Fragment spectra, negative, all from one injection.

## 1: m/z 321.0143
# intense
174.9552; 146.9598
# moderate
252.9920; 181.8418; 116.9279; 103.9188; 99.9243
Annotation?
Reads as inorganic or metal-containing ion. Estimated probability 0.65. The spectrum may be mixed. It comes off at 214 s. Collision energy 40.

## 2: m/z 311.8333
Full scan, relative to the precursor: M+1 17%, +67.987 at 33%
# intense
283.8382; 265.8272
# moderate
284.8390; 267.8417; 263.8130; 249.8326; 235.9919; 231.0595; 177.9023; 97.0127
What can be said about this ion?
Reads as inorganic or metal-containing ion. Estimated probability 0.80. It comes off at 244 s. Collision energy 40.

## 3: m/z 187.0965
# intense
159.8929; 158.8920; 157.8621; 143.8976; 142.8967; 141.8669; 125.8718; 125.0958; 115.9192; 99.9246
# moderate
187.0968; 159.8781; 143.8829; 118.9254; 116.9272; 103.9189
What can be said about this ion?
Ion formula probably C9H15O4-. This spectrum alone may not be enough to confirm it. Some main peaks are unassigned, so the spectrum may be mixed. The spectrum may be mixed. It comes off at 211 s. Collision energy 40.

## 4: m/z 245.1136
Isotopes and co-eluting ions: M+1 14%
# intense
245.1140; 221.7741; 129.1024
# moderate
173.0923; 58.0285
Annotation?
Fragment formulas: 173.0923 C7H13N2O3-, 129.1024 C6H13N2O-, 58.0285 C2H4NO-. C10H17N2O5-; most likely C10H18N2O5 as [M-H]-. No structure assigned. Class: Carboxylic acids and derivatives. Estimated probability 0.76. It comes off at 278 s. Collision energy 40.
Possible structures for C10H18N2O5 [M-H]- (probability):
  0.07 CC(=O)NC(C(=O)NC(CO)C(=O)O)C(C)C (in silico)
  0.05 Ile-Asp, CCC(C)C(N)C(=O)NC(CC(=O)O)C(=O)O
  0.88 something else

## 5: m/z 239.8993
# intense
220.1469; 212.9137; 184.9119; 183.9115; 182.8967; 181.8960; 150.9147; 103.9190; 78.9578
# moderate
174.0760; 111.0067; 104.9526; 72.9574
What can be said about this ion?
Reads as inorganic or metal-containing ion. Estimated probability 0.65. It comes off at 283 s. Collision energy 40.

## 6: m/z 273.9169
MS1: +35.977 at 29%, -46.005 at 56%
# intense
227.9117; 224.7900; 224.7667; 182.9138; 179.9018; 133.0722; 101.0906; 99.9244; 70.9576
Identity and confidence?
Reads as inorganic or metal-containing ion. Estimated probability 0.65. It comes off at 221 s. Collision energy 40.

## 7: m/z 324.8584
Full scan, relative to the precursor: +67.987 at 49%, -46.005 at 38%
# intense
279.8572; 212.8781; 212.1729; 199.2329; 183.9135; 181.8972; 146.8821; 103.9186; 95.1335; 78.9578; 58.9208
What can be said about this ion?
Reads as inorganic or metal-containing ion. Estimated probability 0.65. It comes off at 285 s. Collision energy 40.

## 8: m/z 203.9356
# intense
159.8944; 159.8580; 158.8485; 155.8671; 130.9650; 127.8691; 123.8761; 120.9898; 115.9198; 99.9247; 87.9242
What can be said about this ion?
Reads as inorganic or metal-containing ion. Estimated probability 0.80. The spectrum may be mixed. It comes off at 287 s. Collision energy 40.

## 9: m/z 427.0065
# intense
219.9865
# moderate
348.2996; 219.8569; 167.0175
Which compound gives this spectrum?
Reads as inorganic or metal-containing ion. Estimated probability 0.65. It comes off at 207 s. Collision energy 40.

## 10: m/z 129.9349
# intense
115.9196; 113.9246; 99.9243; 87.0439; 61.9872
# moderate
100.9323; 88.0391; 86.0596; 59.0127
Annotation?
Reads as inorganic or metal-containing ion. Estimated probability 0.80. The spectrum may be mixed. It comes off at 274 s. Collision energy 40.

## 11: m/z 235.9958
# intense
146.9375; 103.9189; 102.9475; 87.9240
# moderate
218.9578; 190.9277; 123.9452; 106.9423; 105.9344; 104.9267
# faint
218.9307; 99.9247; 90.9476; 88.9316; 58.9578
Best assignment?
Reads as inorganic or metal-containing ion. Estimated probability 0.80. The spectrum may be mixed. It comes off at 228 s. Collision energy 40.

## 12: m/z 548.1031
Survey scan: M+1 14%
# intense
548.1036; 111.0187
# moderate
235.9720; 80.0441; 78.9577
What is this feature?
C18H23N5O13P-; most likely C18H24N5O13P as [M-H]-. No structure assigned. Estimated probability 0.72. It comes off at 288 s. Collision energy 40.
Possible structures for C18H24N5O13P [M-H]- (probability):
  0.48 Nc1ccn(C2OC(CO)C(OP(=O)(O)OCC3OC(n4ccc(=O)[nH]c4=O)C(O)C3O)C2O)c(=O)n1
  0.05 Nc1ccn(C2OC(COP(=O)(O)OC3C(CO)OC(n4ccc(=O)[nH]c4=O)C3O)C(O)C2O)c(=O)n1
  0.47 something else

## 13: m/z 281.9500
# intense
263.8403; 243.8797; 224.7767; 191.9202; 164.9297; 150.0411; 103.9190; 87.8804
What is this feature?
Reads as inorganic or metal-containing ion. Estimated probability 0.80. The spectrum may be mixed. It comes off at 247 s. Collision energy 40.

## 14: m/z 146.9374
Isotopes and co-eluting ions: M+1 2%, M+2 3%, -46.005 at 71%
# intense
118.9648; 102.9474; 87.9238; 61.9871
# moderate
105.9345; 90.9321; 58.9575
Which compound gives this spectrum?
Reads as inorganic or metal-containing ion. Estimated probability 0.80. It comes off at 214 s. Collision energy 40.

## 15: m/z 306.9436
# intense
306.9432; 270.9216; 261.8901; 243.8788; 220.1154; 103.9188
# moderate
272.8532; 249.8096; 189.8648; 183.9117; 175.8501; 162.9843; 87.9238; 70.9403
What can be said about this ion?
Reads as inorganic or metal-containing ion. Estimated probability 0.65. The spectrum may be mixed. It comes off at 224 s. Collision energy 40.

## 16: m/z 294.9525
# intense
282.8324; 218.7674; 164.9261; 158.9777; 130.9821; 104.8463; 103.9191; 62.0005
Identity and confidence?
Reads as inorganic or metal-containing ion. Estimated probability 0.65. The spectrum may be mixed. It comes off at 285 s. Collision energy 40.

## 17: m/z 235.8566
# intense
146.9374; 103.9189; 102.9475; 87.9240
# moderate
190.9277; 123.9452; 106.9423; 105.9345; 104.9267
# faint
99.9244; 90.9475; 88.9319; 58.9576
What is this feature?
Reads as inorganic or metal-containing ion. Estimated probability 0.80. The spectrum may be mixed. It comes off at 227 s. Collision energy 40.

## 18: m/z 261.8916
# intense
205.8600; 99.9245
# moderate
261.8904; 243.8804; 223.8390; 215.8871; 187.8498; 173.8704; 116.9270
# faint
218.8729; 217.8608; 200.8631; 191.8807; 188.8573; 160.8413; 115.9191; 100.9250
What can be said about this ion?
Reads as inorganic or metal-containing ion. Estimated probability 0.80. The spectrum may be mixed. It comes off at 271 s. Collision energy 40.

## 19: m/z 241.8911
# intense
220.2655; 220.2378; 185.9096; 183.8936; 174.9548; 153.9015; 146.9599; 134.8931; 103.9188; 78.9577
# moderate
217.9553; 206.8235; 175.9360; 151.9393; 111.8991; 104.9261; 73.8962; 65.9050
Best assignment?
Reads as inorganic or metal-containing ion. Estimated probability 0.80. The spectrum may be mixed. It comes off at 197 s. Collision energy 40.

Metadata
Source: Edwardsiella tarda
Instrument: Agilent 6470A
Time: 5 h
Treatment: control (no arginine)
Medium: M9 minimal medium
Strain: ATCC 15947
Material: Bacterial cells
This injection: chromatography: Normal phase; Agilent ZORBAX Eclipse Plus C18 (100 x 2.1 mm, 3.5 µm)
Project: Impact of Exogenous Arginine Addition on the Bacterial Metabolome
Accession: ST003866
